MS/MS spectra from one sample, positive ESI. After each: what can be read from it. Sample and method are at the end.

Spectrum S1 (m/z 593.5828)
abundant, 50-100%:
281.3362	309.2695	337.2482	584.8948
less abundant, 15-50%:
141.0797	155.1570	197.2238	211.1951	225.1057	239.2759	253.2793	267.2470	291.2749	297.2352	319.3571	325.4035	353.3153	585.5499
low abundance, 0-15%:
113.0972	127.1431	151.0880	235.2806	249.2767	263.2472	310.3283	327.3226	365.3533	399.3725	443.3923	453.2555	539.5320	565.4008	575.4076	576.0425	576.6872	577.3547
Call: Tentative composition C39H77O3+. This scan alone may not settle the call. Much of the strong signal is not assigned to this ion. Retention time: 73.8 min.

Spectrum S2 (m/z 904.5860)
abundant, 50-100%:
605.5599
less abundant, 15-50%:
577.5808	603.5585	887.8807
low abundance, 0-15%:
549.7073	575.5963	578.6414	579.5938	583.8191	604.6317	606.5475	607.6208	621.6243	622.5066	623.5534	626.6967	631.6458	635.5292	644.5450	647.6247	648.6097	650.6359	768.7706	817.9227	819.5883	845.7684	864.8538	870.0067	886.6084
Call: Tentatively the lipid PI 38:4 (C47H83O13P, [M+NH4]+). Retention time: 73.3 min.

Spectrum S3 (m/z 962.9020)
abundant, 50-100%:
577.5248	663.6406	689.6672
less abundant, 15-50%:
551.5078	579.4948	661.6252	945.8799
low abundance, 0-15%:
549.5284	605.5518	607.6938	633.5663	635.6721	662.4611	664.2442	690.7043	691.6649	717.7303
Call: Tentative composition C61H120NO6+. Retention time: 73.9 min.

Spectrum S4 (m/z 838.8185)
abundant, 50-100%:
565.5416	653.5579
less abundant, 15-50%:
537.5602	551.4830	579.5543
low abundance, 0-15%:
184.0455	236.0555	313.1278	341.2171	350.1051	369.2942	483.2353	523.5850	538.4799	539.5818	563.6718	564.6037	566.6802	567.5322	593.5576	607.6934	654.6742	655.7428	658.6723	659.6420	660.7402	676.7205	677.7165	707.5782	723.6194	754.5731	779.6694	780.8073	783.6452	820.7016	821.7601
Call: Tentative composition C53H108NO5+. Retention time: 73.2 min.

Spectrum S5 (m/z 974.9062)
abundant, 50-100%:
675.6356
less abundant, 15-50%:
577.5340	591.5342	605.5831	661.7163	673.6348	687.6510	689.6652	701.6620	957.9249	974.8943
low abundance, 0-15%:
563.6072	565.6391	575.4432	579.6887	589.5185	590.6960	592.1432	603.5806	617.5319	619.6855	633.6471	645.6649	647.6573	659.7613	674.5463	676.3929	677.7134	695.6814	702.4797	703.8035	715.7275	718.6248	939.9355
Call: Tentative composition C62H120NO6+. Likely class: Glycerolipids. Retention time: 73.1 min.
Peaks: 563.6072 C39H79O+ | 589.5185 C38H69O4+ | 591.5342 C38H71O4+ | 605.5831 C40H77O3+ | 661.7163 C46H93O+ | 673.6348 C44H83NO3+• | 687.6510 C45H85NO3+• | 701.6620 C43H89O6+ | 703.8035 C50H103+

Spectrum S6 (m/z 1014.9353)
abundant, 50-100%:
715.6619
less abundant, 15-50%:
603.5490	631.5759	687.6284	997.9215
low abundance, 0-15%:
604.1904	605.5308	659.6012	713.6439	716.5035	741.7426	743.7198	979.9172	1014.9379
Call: Tentative composition C65H124NO6+. This scan alone may not settle the call. Retention time: 73.4 min.
Peaks: 687.6284 C45H83O4+ | 713.6439 C47H85O4+ | 1014.9379 C65H124NO6+ (precursor)

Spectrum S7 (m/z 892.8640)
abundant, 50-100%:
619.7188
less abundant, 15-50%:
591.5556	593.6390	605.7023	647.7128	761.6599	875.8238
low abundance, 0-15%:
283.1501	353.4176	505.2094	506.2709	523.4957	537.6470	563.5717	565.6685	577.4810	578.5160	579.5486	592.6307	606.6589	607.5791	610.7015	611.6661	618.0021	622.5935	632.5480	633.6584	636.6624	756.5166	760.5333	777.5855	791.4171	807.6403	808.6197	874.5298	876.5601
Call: Tentative composition C57H114NO5+. Retention time: 73.6 min.

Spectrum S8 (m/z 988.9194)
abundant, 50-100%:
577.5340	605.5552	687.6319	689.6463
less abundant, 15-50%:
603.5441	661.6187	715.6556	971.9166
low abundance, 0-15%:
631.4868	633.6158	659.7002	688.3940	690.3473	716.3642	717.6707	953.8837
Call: Composition C63H122NO6+; not identified further. Retention time: 73.5 min.

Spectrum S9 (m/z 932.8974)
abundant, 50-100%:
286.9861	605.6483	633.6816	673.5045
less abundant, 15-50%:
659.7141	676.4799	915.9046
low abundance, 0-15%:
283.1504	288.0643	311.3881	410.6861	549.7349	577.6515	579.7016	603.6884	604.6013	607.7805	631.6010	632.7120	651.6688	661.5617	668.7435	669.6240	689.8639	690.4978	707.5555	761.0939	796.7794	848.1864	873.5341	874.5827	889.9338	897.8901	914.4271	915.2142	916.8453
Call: Tentative composition C60H118NO5+. This scan alone may not settle the call. Retention time: 74.0 min.

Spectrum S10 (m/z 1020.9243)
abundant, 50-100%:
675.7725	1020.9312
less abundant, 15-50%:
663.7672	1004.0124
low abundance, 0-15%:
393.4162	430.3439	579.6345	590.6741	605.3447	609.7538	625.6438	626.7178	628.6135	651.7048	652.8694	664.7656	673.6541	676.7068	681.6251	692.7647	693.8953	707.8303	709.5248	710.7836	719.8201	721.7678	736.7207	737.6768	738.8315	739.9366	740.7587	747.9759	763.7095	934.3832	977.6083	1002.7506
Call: Tentative composition C67H122NO5+. Another ion of the same compound would help confirm this. Retention time: 73.7 min.

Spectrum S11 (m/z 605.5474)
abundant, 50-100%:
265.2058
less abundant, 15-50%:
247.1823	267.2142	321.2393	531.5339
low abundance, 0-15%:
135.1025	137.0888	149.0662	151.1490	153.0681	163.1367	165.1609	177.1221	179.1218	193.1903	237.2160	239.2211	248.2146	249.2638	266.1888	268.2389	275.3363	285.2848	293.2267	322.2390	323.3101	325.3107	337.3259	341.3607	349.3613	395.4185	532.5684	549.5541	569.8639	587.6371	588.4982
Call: Composition C39H73O4+; not identified further. This scan alone may not settle the call. Retention time: 73.4 min.

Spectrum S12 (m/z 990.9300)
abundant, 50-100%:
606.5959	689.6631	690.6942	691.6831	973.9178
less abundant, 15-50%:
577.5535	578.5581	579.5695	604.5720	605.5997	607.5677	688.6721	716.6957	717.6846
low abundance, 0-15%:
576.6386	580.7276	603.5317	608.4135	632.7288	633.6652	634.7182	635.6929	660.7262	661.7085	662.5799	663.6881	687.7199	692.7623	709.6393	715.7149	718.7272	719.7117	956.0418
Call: Composition C63H122NO6+; not identified further. What was isolated is the M+2 isotope of that ion. Retention time: 73.6 min.

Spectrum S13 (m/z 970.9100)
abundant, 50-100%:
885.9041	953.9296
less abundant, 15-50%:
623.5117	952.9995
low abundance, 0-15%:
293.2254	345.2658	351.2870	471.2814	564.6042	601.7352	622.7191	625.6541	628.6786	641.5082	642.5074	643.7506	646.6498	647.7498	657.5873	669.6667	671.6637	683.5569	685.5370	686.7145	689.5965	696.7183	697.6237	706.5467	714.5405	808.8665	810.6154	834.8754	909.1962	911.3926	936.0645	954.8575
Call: Tentative composition C63H120NO5+. Retention time: 73.5 min.

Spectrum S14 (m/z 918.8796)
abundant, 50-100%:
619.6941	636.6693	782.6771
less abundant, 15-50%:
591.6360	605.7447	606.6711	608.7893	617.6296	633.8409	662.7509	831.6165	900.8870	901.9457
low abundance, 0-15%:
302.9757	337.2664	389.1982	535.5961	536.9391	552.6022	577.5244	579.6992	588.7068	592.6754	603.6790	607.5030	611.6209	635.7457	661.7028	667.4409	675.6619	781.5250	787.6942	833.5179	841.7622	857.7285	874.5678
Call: Tentative composition C59H116NO5+. Retention time: 73.2 min.

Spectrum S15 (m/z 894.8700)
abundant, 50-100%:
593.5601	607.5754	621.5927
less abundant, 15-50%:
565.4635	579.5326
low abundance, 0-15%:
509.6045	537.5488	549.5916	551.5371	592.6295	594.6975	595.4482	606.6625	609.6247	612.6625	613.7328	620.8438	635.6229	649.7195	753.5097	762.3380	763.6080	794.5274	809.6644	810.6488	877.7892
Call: Tentative composition C57H114NO5+. What was isolated is the M+2 isotope of that ion. Retention time: 73.7 min.

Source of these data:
Species: Homo sapiens
Acquired on: LTQ Orbitrap Velos
Preparation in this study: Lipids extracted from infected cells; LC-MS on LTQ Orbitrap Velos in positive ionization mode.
This injection: dose: MOI 5; treatment: icSARS-CoV delta ORF6 mutant infection; time: 0 h post-infection; method: lipidomics, positive ionization, LTQ Orbitrap Velos; material: cells; strain: 2B4
Data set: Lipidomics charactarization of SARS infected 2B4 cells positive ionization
